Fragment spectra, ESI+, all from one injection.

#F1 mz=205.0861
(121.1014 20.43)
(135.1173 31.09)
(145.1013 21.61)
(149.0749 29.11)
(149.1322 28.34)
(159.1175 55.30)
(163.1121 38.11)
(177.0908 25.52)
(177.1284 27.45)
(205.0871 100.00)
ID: Best ion formula, uncertain: C12H13O3+. RT = 1013 s

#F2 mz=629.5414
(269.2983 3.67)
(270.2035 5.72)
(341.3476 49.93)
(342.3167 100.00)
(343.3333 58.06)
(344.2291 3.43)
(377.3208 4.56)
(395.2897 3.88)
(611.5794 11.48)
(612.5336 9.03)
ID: Best ion formula, uncertain: C41H71O4+. What was isolated is the M+2 isotope of that ion. RT = 1015 s

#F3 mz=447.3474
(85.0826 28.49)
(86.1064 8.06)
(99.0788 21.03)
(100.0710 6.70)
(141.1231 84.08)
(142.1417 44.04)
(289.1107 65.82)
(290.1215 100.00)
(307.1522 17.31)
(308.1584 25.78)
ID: Best ion formula, uncertain: C28H47O4+. A better scan would help confirm this. Some main peaks are unassigned, so the spectrum may be mixed. RT = 1017 s

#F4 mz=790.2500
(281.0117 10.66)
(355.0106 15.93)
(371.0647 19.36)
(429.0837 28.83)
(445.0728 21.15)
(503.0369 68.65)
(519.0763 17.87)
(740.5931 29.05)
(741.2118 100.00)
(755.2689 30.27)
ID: Reads as siloxane background ion. A better scan would help confirm this. Confidence 0.93. RT = 1023 s

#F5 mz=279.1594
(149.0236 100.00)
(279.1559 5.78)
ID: Likely formula C16H22O4 ([M+H]+, ion C16H23O4+). Likely class: Benzene and substituted derivatives. Confidence 0.90. RT = 1030 s.
Peak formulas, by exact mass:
- m/z 149.0236 C8H5O3+
Possible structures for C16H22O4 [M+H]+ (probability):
- Dibutyl phthalate, CCCCOC(=O)c1ccccc1C(=O)OCCCC, p=0.30
- Diisobutyl phthalate, CC(C)COC(=O)c1ccccc1C(=O)OCC(C)C, p=0.08
- MEHP, CCCCC(CC)COC(=O)c1ccccc1C(=O)O, p=0.05
- Octyl hydrogen phthalate, CCCCCCCCOC(=O)c1ccccc1C(=O)O, p=0.05
- something else, p=0.52

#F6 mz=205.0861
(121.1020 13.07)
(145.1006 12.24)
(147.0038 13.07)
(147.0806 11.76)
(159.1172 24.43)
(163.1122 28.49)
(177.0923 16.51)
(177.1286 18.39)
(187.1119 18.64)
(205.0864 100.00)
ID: Best ion formula, uncertain: C12H13O3+. A better scan would help confirm this. RT = 1035 s

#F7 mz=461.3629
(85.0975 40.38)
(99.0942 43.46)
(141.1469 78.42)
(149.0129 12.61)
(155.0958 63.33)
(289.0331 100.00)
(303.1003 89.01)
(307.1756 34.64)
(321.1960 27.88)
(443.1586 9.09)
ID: Best ion formula, uncertain: C29H49O4+. A better scan would help confirm this. Some main peaks are unassigned, so the spectrum may be mixed. RT = 1046 s

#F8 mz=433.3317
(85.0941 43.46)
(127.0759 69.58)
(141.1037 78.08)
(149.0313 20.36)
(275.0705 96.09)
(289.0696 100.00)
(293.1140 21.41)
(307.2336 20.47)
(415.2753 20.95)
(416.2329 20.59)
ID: Best ion formula, uncertain: C27H45O4+. Some main peaks are unassigned, so the spectrum may be mixed. RT = 1055 s

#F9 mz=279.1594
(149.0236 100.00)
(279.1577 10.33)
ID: Likely formula C16H22O4 ([M+H]+, ion C16H23O4+). Likely class: Benzene and substituted derivatives. Confidence 0.88. RT = 1067 s.
Peak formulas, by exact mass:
- m/z 149.0236 C8H5O3+
- m/z 279.1577 C16H23O4+ (precursor)
Possible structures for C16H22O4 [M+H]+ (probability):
- Diisobutyl phthalate, CC(C)COC(=O)c1ccccc1C(=O)OCC(C)C, p=0.30
- Dibutyl phthalate, CCCCOC(=O)c1ccccc1C(=O)OCCCC, p=0.07
- Octyl hydrogen phthalate, CCCCCCCCOC(=O)c1ccccc1C(=O)O, p=0.07
- something else, p=0.56

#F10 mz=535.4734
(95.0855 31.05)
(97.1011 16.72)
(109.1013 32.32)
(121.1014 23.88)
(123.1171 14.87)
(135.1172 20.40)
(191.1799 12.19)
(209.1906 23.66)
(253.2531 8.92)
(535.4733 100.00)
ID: Best ion formula, uncertain: C34H63O4+. RT = 1071 s.
Peak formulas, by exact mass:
- m/z 95.0855 C7H11+
- m/z 97.1011 C7H13+
- m/z 109.1013 C8H13+
- m/z 121.1014 C9H13+
- m/z 123.1171 C9H15+
- m/z 135.1172 C10H15+
- m/z 191.1799 C14H23+
- m/z 209.1906 C14H25O+
- m/z 253.2531 C17H33O+
- m/z 535.4733 C34H63O4+ (precursor)

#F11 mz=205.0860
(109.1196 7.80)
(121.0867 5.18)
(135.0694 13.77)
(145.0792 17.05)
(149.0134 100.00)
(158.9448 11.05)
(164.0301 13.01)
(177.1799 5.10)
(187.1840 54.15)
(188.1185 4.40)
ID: Best ion formula, uncertain: C12H13O3+. A better scan would help confirm this. Some main peaks are unassigned, so the spectrum may be mixed. RT = 1073 s

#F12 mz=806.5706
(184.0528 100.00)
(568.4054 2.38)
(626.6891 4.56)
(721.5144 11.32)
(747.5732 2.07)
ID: Likely formula C46H80NO8P ([M+H]+, ion C46H81NO8P+). Likely class: Glycerophospholipids. Confidence 0.80. RT = 1076 s

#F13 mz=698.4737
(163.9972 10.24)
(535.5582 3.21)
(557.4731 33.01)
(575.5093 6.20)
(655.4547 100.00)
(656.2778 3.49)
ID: Likely formula C36H70NO8P ([M+Na]+, ion C36H70NNaO8P+). Likely class: Glycerophospholipids. A better scan would help confirm this. Confidence 0.93. RT = 1077 s

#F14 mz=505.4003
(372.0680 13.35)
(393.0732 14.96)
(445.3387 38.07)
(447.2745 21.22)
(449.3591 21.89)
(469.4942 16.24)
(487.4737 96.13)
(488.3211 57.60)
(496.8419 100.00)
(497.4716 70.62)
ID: Best ion formula, uncertain: C30H53N2O4+. A better scan would help confirm this. RT = 1086 s

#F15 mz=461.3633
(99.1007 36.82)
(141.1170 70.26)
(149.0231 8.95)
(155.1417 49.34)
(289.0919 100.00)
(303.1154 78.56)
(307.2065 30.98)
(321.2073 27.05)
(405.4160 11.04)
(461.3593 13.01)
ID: Composition C29H49O4+; not identified further. A better scan would help confirm this. Some main peaks are unassigned, so the spectrum may be mixed. RT = 1087 s

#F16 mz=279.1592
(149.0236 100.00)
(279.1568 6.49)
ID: Likely formula C16H22O4 ([M+H]+, ion C16H23O4+). Confidence 0.78. RT = 1103 s.
Peak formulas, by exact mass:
- m/z 149.0236 C8H5O3+
- m/z 279.1568 C16H23O4+ (precursor)
Possible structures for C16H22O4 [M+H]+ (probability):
- Dibutyl phthalate, CCCCOC(=O)c1ccccc1C(=O)OCCCC, p=0.30
- Octyl hydrogen phthalate, CCCCCCCCOC(=O)c1ccccc1C(=O)O, p=0.07
- Diisobutyl phthalate, CC(C)COC(=O)c1ccccc1C(=O)OCC(C)C, p=0.06
- something else, p=0.57

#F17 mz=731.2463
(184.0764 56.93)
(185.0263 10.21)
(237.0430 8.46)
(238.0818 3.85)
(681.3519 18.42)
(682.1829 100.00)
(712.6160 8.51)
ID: Ranked ion formulas (unconfirmed): C26H43N4O20+ 0.13. RT = 1106 s

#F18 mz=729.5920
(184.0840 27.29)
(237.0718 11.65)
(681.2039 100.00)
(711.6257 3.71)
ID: Best ion formula, uncertain: C41H82N2O6P+. A better scan would help confirm this. Some main peaks are unassigned, so the spectrum may be mixed. RT = 1113 s

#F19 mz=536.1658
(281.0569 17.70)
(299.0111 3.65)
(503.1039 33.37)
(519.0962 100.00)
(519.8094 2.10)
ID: Reads as siloxane background ion. A better scan would help confirm this. Confidence 0.93. RT = 1120 s

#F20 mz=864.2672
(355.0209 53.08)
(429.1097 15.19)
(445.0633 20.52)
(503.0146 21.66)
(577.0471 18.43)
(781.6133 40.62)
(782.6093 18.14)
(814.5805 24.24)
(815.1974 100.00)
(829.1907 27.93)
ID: Reads as siloxane background ion. A better scan would help confirm this. Confidence 0.93. RT = 1129 s

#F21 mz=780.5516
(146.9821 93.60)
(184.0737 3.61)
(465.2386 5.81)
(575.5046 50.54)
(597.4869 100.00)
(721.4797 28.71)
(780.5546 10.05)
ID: Likely formula C42H80NO8P ([M+Na]+, ion C42H80NNaO8P+). Likely class: Glycerophospholipids. Confidence 0.83. RT = 1133 s.
Peak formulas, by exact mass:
- m/z 146.9821 C2H5NaO4P+
- m/z 465.2386 C23H39NaO6P+
- m/z 721.4797 C39H71NaO8P+
- m/z 780.5546 C42H80NNaO8P+ (precursor)

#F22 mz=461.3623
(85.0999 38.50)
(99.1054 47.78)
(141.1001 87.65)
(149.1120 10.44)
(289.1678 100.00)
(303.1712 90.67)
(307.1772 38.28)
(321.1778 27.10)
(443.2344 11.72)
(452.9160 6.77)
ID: Composition C29H49O4+; not identified further. A better scan would help confirm this. Some main peaks are unassigned, so the spectrum may be mixed. RT = 1138 s

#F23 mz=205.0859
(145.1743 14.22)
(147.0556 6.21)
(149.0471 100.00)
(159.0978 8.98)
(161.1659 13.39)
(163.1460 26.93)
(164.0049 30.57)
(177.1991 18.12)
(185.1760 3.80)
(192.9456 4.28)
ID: Best ion formula, uncertain: C12H13O3+. A better scan would help confirm this. Some main peaks are unassigned, so the spectrum may be mixed. RT = 1139 s

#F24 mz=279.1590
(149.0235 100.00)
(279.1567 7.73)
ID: Likely formula C16H22O4 ([M+H]+, ion C16H23O4+). Likely class: Benzene and substituted derivatives. Confidence 0.77. RT = 1140 s.
Peak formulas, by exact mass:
- m/z 149.0235 C8H5O3+
- m/z 279.1567 C16H23O4+ (precursor)
Possible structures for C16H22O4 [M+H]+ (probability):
- Diisobutyl phthalate, CC(C)COC(=O)c1ccccc1C(=O)OCC(C)C, p=0.30
- Dibutyl phthalate, CCCCOC(=O)c1ccccc1C(=O)OCCCC, p=0.06
- Octyl hydrogen phthalate, CCCCCCCCOC(=O)c1ccccc1C(=O)O, p=0.06
- something else, p=0.58

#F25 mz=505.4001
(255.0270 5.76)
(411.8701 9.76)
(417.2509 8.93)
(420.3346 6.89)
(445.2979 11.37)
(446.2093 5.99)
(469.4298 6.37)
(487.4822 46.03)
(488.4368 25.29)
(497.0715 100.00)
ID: Best ion formula, uncertain: C30H53N2O4+. A better scan would help confirm this. Some main peaks are unassigned, so the spectrum may be mixed. RT = 1141 s

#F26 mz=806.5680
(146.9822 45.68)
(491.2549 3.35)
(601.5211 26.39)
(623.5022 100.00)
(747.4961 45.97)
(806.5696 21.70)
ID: Best ion formula, uncertain: C44H82NNaO8P+. Likely class: Glycerophospholipids. A better scan would help confirm this. Confidence 0.72. RT = 1160 s.
Peak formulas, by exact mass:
- m/z 146.9822 C2H5NaO4P+
- m/z 601.5211 C39H69O4+
- m/z 747.4961 C41H73NaO8P+
- m/z 806.5696 C44H82NNaO8P+ (precursor)

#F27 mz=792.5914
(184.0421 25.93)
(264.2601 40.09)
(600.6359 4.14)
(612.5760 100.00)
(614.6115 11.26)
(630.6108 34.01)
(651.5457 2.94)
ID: Likely the lipid PC 38:4 (C46H84NO8P, [M+H-H2O]+). Confidence 0.82. RT = 1162 s

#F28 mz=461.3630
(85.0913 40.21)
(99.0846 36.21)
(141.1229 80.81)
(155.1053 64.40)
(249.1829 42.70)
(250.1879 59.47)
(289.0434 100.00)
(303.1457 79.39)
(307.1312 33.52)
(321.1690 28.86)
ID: Composition C29H49O4+; not identified further. A better scan would help confirm this. Some main peaks are unassigned, so the spectrum may be mixed. RT = 1163 s

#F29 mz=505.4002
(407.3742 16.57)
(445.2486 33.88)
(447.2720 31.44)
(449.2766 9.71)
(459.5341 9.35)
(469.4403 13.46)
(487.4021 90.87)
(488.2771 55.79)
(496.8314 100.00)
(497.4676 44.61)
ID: Best ion formula, uncertain: C30H53N2O4+. A better scan would help confirm this. RT = 1169 s

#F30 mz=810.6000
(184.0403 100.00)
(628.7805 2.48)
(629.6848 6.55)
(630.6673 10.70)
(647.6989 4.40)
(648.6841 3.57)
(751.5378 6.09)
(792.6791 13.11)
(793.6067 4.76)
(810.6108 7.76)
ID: Composition C46H85NO8P+; not identified further. Likely class: Glycerophospholipids. Confidence 0.94. RT = 1170 s.
Peak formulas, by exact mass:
- m/z 184.0403 C11H6NO2+
- m/z 810.6108 C46H85NO8P+ (precursor)

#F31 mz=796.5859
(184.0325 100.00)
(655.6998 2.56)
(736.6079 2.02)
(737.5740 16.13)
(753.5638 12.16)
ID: Composition C45H83NO8P+; not identified further. A better scan would help confirm this. RT = 1173 s

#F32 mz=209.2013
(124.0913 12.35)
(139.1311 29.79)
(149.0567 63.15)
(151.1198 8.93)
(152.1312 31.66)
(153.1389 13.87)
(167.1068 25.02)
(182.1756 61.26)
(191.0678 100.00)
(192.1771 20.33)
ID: Composition C13H25N2+; not identified further. A better scan would help confirm this. RT = 1175 s

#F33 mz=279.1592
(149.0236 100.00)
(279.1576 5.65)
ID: Likely formula C16H22O4 ([M+H]+, ion C16H23O4+). Confidence 0.89. RT = 1175 s.
Peak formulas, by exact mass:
- m/z 149.0236 C8H5O3+
- m/z 279.1576 C16H23O4+ (precursor)
Possible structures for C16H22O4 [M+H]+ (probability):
- Diisobutyl phthalate, CC(C)COC(=O)c1ccccc1C(=O)OCC(C)C, p=0.30
- Dibutyl phthalate, CCCCOC(=O)c1ccccc1C(=O)OCCCC, p=0.06
- Octyl hydrogen phthalate, CCCCCCCCOC(=O)c1ccccc1C(=O)O, p=0.06
- something else, p=0.58

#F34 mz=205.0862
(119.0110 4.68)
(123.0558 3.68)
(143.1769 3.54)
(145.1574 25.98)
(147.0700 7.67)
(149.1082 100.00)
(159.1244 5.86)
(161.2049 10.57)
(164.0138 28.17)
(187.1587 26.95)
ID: Best ion formula, uncertain: C12H13O3+. A better scan would help confirm this. Some main peaks are unassigned, so the spectrum may be mixed. RT = 1183 s

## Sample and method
Organism: Homo sapiens
Instrument: LTQ Velos ETD
Method: lipidomics LC-MS/MS positive mode
Clinical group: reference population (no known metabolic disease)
Material: cerebrospinal fluid
Dataset: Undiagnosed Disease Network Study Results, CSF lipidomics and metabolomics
